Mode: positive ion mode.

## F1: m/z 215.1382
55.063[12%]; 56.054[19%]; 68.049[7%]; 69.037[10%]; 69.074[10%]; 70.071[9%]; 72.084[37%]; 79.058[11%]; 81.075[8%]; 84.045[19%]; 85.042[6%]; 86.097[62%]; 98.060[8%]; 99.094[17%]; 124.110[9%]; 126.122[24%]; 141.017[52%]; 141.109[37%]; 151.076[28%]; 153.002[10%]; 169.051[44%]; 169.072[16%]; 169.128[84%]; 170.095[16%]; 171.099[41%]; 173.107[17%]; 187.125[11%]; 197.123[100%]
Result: Best ion formula, uncertain: C10H19N2O3+. This ion alone may not settle the call. Much of the strong signal is not assigned to this ion. RT 3.6 min.

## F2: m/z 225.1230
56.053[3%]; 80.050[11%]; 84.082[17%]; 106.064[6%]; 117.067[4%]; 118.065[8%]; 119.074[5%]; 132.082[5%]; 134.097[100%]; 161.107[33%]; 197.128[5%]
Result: Best ion formula, uncertain: C11H17N2O3+. (p = 0.63). RT 3.6 min.

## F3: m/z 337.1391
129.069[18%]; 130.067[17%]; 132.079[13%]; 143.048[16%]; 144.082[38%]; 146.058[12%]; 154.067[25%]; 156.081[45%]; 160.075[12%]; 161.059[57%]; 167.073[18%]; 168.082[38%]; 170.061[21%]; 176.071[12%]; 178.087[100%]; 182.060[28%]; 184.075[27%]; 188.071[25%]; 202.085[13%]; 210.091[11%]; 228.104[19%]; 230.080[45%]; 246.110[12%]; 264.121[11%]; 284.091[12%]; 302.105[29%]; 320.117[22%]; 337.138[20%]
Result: C16H21N2O6+; most likely C16H20N2O6 as [M+H]+. No structure assigned. (p = 0.84). RT 3.6 min.

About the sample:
Source given for the study: vinegar
Mass spectrometer: Agilent 5977B,  TripleTOF5600
Material: commercial vinegar
Dataset: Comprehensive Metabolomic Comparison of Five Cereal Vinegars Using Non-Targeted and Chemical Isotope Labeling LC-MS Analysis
